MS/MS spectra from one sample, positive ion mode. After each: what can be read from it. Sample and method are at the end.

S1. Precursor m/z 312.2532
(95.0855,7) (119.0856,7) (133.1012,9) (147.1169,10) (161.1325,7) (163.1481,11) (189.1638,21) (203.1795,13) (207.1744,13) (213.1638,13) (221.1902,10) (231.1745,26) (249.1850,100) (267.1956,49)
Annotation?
C18H34NO3+; most likely C18H30O3 as [M+NH4]+. No structure assigned. tR 496 s.
Annotated peaks: m/z 95.0855 C7H11+; m/z 119.0856 C9H11+ loss of C9H23NO3; m/z 133.1012 C10H13+ loss of C8H21NO3; m/z 147.1169 C11H15+ loss of C7H19NO3; m/z 161.1325 C12H17+ loss of C6H17NO3; m/z 163.1481 C12H19+ loss of C6H15NO3; m/z 203.1795 C15H23+ loss of C3H11NO3; m/z 207.1744 C14H23O+ loss of C4H11NO2; m/z 213.1638 C16H21+ loss of C2H13NO3; m/z 221.1902 C15H25O+ loss of C3H9NO2; m/z 231.1745 C16H23O+ loss of C2H11NO2; m/z 249.1850 C16H25O2+ loss of C2H9NO; m/z 267.1956 C16H27O3+ loss of C2H7N

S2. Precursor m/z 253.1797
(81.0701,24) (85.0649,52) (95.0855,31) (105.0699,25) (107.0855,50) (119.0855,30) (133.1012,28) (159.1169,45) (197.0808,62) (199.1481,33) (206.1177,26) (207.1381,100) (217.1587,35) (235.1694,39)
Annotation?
C15H25O3+; most likely C15H24O3 as [M+H]+. No structure assigned. tR 497 s.
Annotated peaks: m/z 81.0701 C6H9+ loss of C9H16O3; m/z 85.0649 C5H9O+ loss of C10H16O2; m/z 95.0855 C7H11+ loss of C8H14O3; m/z 105.0699 C8H9+ loss of C7H16O3; m/z 107.0855 C8H11+ loss of C7H14O3; m/z 119.0855 C9H11+ loss of C6H14O3; m/z 133.1012 C10H13+ loss of C5H12O3; m/z 159.1169 C12H15+ loss of C3H10O3; m/z 199.1481 C15H19+ loss of 3 H2O; m/z 207.1381 C13H19O2+ loss of C2H6O; m/z 217.1587 C15H21O+ loss of 2 H2O; m/z 235.1694 C15H23O2+ loss of H2O

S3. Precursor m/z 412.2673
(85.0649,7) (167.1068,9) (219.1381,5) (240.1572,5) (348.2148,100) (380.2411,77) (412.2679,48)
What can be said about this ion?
Tentative composition C20H39NNaO6+. This ion alone may not settle the call. tR 499 s.
Annotated peaks: m/z 85.0649 C5H9O+; m/z 167.1068 C10H15O2+; m/z 219.1381 C14H19O2+ loss of C6H20NNaO4; m/z 240.1572 C11H23NNaO3+ loss of C9H16O3; m/z 380.2411 C19H35NNaO5+ loss of CH4O; m/z 412.2679 C20H39NNaO6+ precursor

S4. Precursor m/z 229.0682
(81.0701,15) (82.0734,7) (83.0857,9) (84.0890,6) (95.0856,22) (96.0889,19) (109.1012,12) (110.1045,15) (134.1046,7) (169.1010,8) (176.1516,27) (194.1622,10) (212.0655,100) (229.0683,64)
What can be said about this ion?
Tentative composition C14H13OS+. tR 499 s.
Annotated peaks: m/z 81.0701 C6H9+ loss of C8H4OS; m/z 169.1010 C13H13+ loss of COS; m/z 212.0655 C14H12S+•; m/z 229.0683 C14H13OS+ precursor

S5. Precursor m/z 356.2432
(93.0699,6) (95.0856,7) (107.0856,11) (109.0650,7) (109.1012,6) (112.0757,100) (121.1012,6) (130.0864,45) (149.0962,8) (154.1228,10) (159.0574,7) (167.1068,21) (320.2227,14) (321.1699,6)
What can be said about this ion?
C19H34NO5+; most likely C19H33NO5 as [M+H]+. No structure assigned. tR 500 s.
Annotated peaks: m/z 93.0699 C7H9+; m/z 95.0856 C7H11+; m/z 107.0856 C8H11+; m/z 109.0650 C7H9O+; m/z 109.1012 C8H13+; m/z 112.0757 C6H10NO+; m/z 121.1012 C9H13+; m/z 130.0864 C6H12NO2+; m/z 149.0962 C10H13O+; m/z 154.1228 C9H16NO+; m/z 167.1068 C10H15O2+ loss of C9H19NO3; m/z 320.2227 C19H30NO3+ loss of 2 H2O

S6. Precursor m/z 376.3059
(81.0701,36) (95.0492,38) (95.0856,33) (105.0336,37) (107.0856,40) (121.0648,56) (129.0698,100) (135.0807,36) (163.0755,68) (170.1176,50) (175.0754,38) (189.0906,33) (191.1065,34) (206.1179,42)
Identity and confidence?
Tentative composition C20H42NO5+. A better scan would help confirm this. tR 502 s.
Annotated peaks: m/z 81.0701 C6H9+; m/z 95.0492 C6H7O+; m/z 95.0856 C7H11+; m/z 105.0336 C7H5O+; m/z 107.0856 C8H11+; m/z 121.0648 C8H9O+; m/z 129.0698 C10H9+; m/z 135.0807 C9H11O+; m/z 163.0755 C10H11O2+; m/z 170.1176 C9H16NO2+; m/z 191.1065 C12H15O2+ loss of C8H27NO3

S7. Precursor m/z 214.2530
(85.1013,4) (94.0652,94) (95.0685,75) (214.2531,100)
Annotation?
The ion is C14H32N+. tR 504 s.

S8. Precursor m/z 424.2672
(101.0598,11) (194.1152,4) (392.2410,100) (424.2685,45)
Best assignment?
Tentative composition C21H39NNaO6+. tR 506 s.
Annotated peaks: m/z 101.0598 C5H9O2+; m/z 194.1152 C9H17NNaO2+; m/z 392.2410 C20H35NNaO5+ loss of CH4O; m/z 424.2685 C21H39NNaO6+ precursor

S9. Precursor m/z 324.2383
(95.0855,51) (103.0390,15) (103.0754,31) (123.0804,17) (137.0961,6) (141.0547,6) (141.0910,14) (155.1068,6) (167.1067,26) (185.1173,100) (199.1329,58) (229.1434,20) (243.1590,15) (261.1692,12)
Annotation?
C15H34NO6+; most likely C15H30O6 as [M+NH4]+. No structure assigned. tR 507 s.
Annotated peaks: m/z 95.0855 C7H11+; m/z 103.0390 C4H7O3+; m/z 103.0754 C5H11O2+; m/z 123.0804 C8H11O+; m/z 137.0961 C9H13O+ loss of C6H21NO5; m/z 141.0547 C7H9O3+ loss of C8H25NO3; m/z 141.0910 C8H13O2+ loss of C7H21NO4; m/z 155.1068 C9H15O2+ loss of C6H19NO4; m/z 167.1067 C10H15O2+ loss of C5H19NO4; m/z 229.1434 C12H21O4+ loss of C3H13NO2; m/z 243.1590 C13H23O4+ loss of C2H11NO2; m/z 261.1692 C13H25O5+ loss of C2H9NO

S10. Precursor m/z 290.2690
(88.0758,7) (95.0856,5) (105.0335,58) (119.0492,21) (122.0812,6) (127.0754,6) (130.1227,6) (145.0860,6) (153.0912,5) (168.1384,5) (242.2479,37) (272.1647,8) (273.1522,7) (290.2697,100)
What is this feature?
The ion is C16H36NO3+. tR 516 s.

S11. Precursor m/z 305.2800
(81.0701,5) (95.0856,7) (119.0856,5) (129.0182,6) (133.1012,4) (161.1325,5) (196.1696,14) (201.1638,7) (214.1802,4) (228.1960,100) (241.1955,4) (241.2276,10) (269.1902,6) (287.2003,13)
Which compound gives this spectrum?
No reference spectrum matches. Candidate ion formulas, none certain: C16H37N2O3+ 0.09. Small ions: 95.0856 C7H11+, 81.0701 C6H9+. tR 520 s.

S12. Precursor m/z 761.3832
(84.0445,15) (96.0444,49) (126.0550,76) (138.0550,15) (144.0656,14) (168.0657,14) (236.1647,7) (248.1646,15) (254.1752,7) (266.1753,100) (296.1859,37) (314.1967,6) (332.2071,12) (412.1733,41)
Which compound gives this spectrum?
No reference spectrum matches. No confident formula. Small ions: 168.0657 C8H10NO3+, 144.0656 C6H10NO3+, 138.0550 C7H8NO2+, 126.0550 C6H8NO2+, 96.0444 C5H6NO+, 84.0445 C4H6NO+. Often a marker: 84.0445 (glutamate or glutamine fragment); isomers are possible. tR 521 s.

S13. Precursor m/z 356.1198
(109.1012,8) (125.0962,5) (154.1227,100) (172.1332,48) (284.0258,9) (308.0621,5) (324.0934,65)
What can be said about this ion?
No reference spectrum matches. Candidate ion formulas, none certain: C13H26NO6S2+ 0.13. Precursor loses CH4O to 324.0934. Small ions: 172.1332 C9H18NO2+, 154.1227 C9H16NO+, 109.1012 C8H13+. tR 522 s.

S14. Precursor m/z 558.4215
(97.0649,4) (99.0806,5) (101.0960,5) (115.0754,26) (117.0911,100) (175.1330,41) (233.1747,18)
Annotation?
Tentatively PPG (9), CC(O)COC(C)COC(C)COC(C)COC(C)COC(C)COC(C)COC(C)COC(C)CO (C27H56O10, [M+NH4]+). Class: Organooxygen compounds. tR 522 s.
Annotated peaks: m/z 97.0649 C6H9O+; m/z 99.0806 C6H11O+; m/z 101.0960 C6H13O+; m/z 115.0754 C6H11O2+; m/z 117.0911 C6H13O2+; m/z 175.1330 C9H19O3+; m/z 233.1747 C12H25O4+
Candidates for C27H56O10 [M+NH4]+, with the chance of each: 66% PPG (9), CC(O)COC(C)COC(C)COC(C)COC(C)COC(C)COC(C)COC(C)COC(C)CO; 34% none of these

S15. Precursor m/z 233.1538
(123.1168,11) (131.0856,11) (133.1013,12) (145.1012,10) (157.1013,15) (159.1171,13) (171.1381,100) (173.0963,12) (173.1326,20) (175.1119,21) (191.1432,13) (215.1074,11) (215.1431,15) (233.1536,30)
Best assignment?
The ion is C15H21O2+. tR 524 s.
Annotated peaks: m/z 123.1168 C9H15+ loss of C6H6O2; m/z 131.0856 C10H11+ loss of C5H10O2; m/z 133.1013 C10H13+ loss of C5H8O2; m/z 145.1012 C11H13+ loss of C4H8O2; m/z 157.1013 C12H13+ loss of C3H8O2; m/z 159.1171 C12H15+ loss of C3H6O2; m/z 173.0963 C12H13O+ loss of C3H8O; m/z 173.1326 C13H17+ loss of C2H4O2; m/z 175.1119 C12H15O+ loss of C3H6O; m/z 191.1432 C13H19O+ loss of C2H2O; m/z 215.1431 C15H19O+ loss of H2O; m/z 233.1536 C15H21O2+ precursor

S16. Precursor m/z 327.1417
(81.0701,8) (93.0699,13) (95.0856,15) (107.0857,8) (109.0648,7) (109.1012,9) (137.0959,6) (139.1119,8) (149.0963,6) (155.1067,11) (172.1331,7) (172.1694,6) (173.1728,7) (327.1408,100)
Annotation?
C14H24NaO7+; most likely C14H24O7 as [M+Na]+. No structure assigned. Class: Carboxylic acids and derivatives. This ion alone may not settle the call. tR 524 s.
Annotated peaks: m/z 81.0701 C6H9+; m/z 93.0699 C7H9+; m/z 95.0856 C7H11+; m/z 107.0857 C8H11+; m/z 109.0648 C7H9O+; m/z 109.1012 C8H13+; m/z 137.0959 C9H13O+ loss of C5H11NaO6; m/z 139.1119 C9H15O+ loss of C5H9NaO6; m/z 149.0963 C10H13O+ loss of C4H11NaO6; m/z 155.1067 C9H15O2+ loss of C5H9NaO5; m/z 327.1408 C14H24NaO7+ precursor

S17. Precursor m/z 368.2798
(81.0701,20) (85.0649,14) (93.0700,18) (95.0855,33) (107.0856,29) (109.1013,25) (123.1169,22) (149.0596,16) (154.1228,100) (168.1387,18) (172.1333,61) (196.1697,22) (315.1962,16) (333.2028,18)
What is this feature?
Tentative composition C21H38NO4+. tR 526 s.
Annotated peaks: m/z 81.0701 C6H9+; m/z 85.0649 C5H9O+; m/z 93.0700 C7H9+; m/z 95.0855 C7H11+; m/z 107.0856 C8H11+; m/z 109.1013 C8H13+; m/z 123.1169 C9H15+; m/z 149.0596 C9H9O2+; m/z 154.1228 C9H16NO+; m/z 168.1387 C10H18NO+; m/z 172.1333 C9H18NO2+ loss of C12H20O2; m/z 196.1697 C12H22NO+ loss of C9H16O3

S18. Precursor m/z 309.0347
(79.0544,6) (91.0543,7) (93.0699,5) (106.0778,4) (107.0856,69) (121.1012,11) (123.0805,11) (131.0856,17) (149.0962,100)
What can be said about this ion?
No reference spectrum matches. Candidate ion formulas, none certain: C15H14ClO3S+ 0.30; C12H14BrN4O+ 0.14. Small ions: 107.0856 C8H11+, 93.0699 C7H9+, 91.0543 C7H7+, 79.0544 C6H7+. tR 527 s.

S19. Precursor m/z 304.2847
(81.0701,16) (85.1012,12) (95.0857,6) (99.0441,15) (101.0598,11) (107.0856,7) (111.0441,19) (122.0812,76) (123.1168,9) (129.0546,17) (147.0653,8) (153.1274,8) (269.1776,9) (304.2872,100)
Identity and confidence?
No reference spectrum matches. Candidate ion formulas, none certain: C17H38NO3+ 0.69. Assuming C17H38NO3+: main product ions: 153.1274 C10H17O+, 123.1168 C9H15+, 122.0812 C4H12NO3+, 107.0856 C8H11+, 101.0598 C5H9O2+, 99.0441 C5H7O2+, 95.0857 C7H11+, 85.1012 C6H13+, 81.0701 C6H9+. tR 532 s.

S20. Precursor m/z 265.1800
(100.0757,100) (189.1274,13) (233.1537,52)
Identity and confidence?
The ion is C16H25O3+. Much of the strong signal is not assigned to this ion. tR 532 s.

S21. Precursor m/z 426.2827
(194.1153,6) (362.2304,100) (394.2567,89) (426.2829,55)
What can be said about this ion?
Tentative composition C21H41NNaO6+. tR 534 s.
Annotated peaks: m/z 194.1153 C9H17NNaO2+; m/z 394.2567 C20H37NNaO5+ loss of CH4O; m/z 426.2829 C21H41NNaO6+ precursor

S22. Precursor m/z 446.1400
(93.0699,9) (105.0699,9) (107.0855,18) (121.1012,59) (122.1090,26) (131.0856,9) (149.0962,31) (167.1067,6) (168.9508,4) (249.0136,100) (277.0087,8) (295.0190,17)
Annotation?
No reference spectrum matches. No confident formula. Small ions: 167.1067 C10H15O2+, 149.0962 C10H13O+, 131.0856 C10H11+, 121.1012 C9H13+, 107.0855 C8H11+, 105.0699 C8H9+, 93.0699 C7H9+. tR 535 s.

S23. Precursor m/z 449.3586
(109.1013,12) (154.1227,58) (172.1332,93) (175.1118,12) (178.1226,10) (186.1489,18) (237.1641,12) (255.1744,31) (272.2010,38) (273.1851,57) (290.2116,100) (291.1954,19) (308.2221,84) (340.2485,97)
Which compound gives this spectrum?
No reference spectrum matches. No confident formula. Small ions: 172.1332 C9H18NO2+, 154.1227 C9H16NO+, 109.1013 C8H13+. tR 535 s.

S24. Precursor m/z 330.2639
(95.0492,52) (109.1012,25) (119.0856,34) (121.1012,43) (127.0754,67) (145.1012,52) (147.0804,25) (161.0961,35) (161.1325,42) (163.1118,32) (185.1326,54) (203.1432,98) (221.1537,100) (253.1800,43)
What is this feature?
C18H36NO4+; most likely C18H32O4 as [M+NH4]+. No structure assigned. A better scan would help confirm this. tR 535 s.
Annotated peaks: m/z 95.0492 C6H7O+; m/z 109.1012 C8H13+; m/z 119.0856 C9H11+; m/z 121.1012 C9H13+; m/z 127.0754 C7H11O2+; m/z 145.1012 C11H13+ loss of C7H23NO4; m/z 147.0804 C10H11O+ loss of C8H25NO3; m/z 161.0961 C11H13O+ loss of C7H23NO3; m/z 161.1325 C12H17+ loss of C6H19NO4; m/z 163.1118 C11H15O+ loss of C7H21NO3; m/z 253.1800 C15H25O3+ loss of C3H11NO

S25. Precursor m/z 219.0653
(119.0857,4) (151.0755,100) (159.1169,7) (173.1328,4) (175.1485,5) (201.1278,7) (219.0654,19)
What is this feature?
Tentative composition C12H11O4+. tR 537 s.
Annotated peaks: m/z 119.0857 C9H11+ loss of C3O4; m/z 219.0654 C12H11O4+ precursor

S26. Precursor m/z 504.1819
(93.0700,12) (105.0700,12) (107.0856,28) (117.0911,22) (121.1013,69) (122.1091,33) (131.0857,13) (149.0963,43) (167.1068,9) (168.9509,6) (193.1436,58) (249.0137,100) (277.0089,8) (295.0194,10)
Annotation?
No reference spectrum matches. Candidate ion formulas, none certain: C22H35NO8PS+ 0.08. Small ions: 167.1068 C10H15O2+, 149.0963 C10H13O+, 131.0857 C10H11+, 121.1013 C9H13+, 117.0911 C6H13O2+, 107.0856 C8H11+, 105.0700 C8H9+, 93.0700 C7H9+. tR 538 s.

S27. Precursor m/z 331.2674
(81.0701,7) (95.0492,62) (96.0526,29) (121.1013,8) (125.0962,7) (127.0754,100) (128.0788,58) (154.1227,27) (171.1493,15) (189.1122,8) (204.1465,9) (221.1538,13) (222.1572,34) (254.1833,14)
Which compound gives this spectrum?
Tentative composition C18H36NO4+. The selected precursor is its M+1 isotope peak. tR 541 s.

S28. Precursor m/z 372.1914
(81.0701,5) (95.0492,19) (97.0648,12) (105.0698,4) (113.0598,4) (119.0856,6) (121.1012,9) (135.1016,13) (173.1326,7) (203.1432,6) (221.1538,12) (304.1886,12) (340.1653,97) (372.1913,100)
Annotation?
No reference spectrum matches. Candidate ion formulas, none certain: C20H26N3O4+ 0.35. Precursor loses CH4O to 340.1653. Small ions: 173.1326 C13H17+, 135.1016 C6H15O3+, 121.1012 C9H13+, 119.0856 C9H11+, 97.0648 C6H9O+, 95.0492 C6H7O+, 81.0701 C6H9+. tR 542 s.

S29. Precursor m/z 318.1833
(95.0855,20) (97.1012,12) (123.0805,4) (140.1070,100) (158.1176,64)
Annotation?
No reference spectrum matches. No confident formula. Small ions: 158.1176 C8H16NO2+, 140.1070 C8H14NO+, 97.1012 C7H13+, 95.0855 C7H11+. tR 543 s.

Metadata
Source given for the study: environmental samples
MS platform: Q Exactive
Study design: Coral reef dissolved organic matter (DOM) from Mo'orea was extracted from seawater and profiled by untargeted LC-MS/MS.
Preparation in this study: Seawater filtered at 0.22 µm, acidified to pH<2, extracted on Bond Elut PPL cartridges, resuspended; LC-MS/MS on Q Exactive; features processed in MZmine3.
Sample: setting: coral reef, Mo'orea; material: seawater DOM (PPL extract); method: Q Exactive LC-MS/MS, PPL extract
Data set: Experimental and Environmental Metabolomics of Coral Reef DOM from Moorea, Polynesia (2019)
